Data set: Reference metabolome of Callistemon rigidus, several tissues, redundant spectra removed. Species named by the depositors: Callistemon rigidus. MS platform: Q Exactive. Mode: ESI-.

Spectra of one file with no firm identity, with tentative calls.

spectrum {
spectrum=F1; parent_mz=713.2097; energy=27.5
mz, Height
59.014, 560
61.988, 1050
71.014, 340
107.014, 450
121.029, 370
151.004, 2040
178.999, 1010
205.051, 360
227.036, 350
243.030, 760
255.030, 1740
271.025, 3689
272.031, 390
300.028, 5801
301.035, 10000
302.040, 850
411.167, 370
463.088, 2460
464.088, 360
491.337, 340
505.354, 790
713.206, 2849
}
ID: Ranked ion formulas (unconfirmed): C36H33N4O12- (93% of fragment height). Small ions: 59.014 C2H3O2-.

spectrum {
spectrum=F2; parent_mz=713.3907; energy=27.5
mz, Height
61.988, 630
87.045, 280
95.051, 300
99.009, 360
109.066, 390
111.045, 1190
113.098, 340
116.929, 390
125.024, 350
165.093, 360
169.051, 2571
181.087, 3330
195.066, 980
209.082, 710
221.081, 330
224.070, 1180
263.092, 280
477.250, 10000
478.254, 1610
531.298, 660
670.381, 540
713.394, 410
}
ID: Small ions: 169.051 C8H9O4-, 111.045 C6H7O2-.

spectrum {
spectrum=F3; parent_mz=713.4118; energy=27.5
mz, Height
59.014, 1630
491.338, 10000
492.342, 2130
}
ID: Likely formula C35H58O11 ([M+CH3COO]-, ion C37H61O13-).
Peak assignments: 491.338 C29H47O6-; 59.014 C2H3O2-

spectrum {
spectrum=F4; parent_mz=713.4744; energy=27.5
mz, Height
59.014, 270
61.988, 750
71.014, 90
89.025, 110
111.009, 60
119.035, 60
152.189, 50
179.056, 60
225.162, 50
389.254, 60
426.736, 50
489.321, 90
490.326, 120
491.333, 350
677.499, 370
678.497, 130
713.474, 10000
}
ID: Best ion formula, uncertain: C41H65N2O8-.
Peak assignments: 713.474 precursor; 491.333 C24H47N2O8-; 489.321 C24H45N2O8-; 389.254 C20H37O7-; 225.162 C12H21N2O2-; 179.056 C6H11O6-; 119.035 C4H7O4-; 111.009 C5H3O3-; 89.025 C3H5O3-; 71.014 C3H3O2-; 59.014 C2H3O2-

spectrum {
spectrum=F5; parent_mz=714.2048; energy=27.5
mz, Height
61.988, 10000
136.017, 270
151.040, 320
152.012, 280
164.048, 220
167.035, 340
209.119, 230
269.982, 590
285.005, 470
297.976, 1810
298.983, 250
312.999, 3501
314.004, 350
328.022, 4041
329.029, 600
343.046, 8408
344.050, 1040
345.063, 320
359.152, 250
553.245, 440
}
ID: Ranked ion formulas (unconfirmed): C35H40NO11S2- (100% of fragment height).

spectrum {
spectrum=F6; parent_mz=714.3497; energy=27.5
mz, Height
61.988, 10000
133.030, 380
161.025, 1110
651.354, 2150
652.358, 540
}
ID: Ranked ion formulas (unconfirmed): C31H57NO15P- (100% of fragment height).

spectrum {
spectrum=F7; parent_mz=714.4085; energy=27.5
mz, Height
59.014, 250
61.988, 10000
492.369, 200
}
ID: Not annotated.

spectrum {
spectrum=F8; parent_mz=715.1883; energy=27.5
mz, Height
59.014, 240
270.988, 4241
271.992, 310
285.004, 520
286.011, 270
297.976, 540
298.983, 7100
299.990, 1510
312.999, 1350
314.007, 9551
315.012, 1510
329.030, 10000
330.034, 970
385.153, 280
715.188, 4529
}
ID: Best ion formula, uncertain: C34H35O17-.
Peak assignments: 715.188 precursor; 329.030 C16H9O8-
